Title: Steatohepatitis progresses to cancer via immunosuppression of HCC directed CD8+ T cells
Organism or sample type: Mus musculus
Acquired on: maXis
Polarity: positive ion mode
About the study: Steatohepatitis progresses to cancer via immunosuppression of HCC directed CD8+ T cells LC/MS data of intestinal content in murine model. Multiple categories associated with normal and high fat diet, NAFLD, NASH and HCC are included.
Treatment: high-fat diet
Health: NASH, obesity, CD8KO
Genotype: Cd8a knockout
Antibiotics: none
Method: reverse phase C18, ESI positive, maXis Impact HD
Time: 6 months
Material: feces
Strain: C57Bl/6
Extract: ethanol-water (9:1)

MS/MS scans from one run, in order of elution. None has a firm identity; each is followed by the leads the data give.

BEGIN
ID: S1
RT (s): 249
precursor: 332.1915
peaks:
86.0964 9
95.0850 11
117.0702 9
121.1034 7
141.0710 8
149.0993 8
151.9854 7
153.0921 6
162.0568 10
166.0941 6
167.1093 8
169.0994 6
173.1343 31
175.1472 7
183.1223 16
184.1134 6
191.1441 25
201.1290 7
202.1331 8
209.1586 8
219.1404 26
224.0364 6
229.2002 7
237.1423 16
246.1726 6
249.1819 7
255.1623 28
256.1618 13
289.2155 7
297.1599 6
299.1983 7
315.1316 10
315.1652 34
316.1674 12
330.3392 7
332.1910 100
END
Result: Neutral losses: NH3 to 315.1652. Small ions: 141.0710 C11H9+, 117.0702 C9H9+, 86.0964 C5H12N+. Commonly read as 86.0964 (leucine or isoleucine immonium), though other structures fit.

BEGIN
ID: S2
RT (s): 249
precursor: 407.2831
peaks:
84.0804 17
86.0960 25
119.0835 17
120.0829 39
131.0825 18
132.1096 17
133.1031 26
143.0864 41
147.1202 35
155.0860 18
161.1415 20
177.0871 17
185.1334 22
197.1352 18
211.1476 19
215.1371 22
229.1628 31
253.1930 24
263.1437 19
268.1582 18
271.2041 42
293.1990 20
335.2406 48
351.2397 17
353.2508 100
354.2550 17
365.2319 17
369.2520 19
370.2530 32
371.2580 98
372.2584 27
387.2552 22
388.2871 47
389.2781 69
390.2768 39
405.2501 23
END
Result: Neutral losses: 3 H2O to 353.2508. Small ions: 155.0860 C12H11+, 143.0864 C11H11+, 86.0960 C5H12N+, 84.0804 C5H10N+. Commonly read as 86.0960 (leucine or isoleucine immonium), 84.0804 (lysine or pipecolate immonium), though other structures fit.

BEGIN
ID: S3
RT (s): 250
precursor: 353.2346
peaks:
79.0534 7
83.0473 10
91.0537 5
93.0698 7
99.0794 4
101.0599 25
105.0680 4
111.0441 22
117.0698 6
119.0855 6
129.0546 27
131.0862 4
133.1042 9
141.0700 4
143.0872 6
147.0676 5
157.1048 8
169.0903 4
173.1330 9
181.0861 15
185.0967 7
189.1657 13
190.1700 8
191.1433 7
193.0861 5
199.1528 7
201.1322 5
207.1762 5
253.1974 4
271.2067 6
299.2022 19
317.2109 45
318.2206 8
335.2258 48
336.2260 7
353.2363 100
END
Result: Neutral losses: 3 H2O to 299.2022. Small ions: 173.1330 C13H17+, 141.0700 C11H9+, 131.0862 C10H11+, 119.0855 C9H11+, 117.0698 C9H9+, 93.0698 C7H9+.

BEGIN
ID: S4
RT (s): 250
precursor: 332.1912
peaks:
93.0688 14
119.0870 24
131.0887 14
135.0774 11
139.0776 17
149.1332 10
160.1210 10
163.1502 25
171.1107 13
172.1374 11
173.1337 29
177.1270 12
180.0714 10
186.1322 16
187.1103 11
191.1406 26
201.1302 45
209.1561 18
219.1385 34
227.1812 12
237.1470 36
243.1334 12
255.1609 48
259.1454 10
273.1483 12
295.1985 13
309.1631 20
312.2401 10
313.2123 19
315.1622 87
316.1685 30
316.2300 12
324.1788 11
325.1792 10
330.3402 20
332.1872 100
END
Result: Neutral losses: C6H10O4 to 186.1322. Small ions: 173.1337 C13H17+, 149.1332 C11H17+, 119.0870 C9H11+. Candidate ion formulas, none certain: C16H30NO4S+ 0.14.

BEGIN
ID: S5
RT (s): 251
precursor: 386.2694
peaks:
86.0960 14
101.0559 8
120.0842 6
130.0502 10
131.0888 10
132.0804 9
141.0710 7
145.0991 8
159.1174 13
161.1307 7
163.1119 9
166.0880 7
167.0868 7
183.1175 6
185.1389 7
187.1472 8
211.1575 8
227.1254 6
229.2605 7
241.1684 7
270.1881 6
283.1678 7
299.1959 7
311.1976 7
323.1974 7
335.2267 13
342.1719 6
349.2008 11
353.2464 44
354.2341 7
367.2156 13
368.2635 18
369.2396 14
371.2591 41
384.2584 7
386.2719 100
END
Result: Ion formula probably C24H36NO3+.

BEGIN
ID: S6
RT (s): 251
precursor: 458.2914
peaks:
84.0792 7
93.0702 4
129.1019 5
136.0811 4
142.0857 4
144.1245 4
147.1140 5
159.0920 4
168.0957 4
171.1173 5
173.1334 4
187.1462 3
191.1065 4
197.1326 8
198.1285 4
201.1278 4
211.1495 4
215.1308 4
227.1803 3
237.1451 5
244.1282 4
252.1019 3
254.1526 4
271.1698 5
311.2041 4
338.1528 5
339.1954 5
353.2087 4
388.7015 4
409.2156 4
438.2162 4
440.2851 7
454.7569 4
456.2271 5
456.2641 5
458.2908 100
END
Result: Ion formula probably C27H40NO5+.

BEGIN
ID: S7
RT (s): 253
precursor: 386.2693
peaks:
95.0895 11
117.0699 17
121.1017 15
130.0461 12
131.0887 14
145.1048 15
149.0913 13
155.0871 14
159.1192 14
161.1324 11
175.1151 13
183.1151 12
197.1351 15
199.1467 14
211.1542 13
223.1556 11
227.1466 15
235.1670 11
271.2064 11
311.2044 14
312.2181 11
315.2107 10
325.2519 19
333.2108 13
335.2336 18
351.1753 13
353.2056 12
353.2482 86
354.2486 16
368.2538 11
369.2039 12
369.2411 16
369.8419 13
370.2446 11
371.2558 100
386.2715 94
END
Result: Ion formula probably C24H36NO3+.

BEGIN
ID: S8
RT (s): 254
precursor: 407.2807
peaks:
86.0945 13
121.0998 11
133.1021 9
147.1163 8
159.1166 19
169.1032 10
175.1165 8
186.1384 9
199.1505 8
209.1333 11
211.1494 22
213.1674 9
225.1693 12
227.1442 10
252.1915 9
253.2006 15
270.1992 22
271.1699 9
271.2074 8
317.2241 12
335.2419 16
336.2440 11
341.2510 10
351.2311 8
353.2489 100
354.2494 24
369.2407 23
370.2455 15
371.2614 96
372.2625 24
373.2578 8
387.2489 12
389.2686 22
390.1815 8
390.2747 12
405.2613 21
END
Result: Neutral losses: H2O to 389.2686, 3 H2O to 353.2489. Small ions: 159.1166 C12H15+, 133.1021 C10H13+.
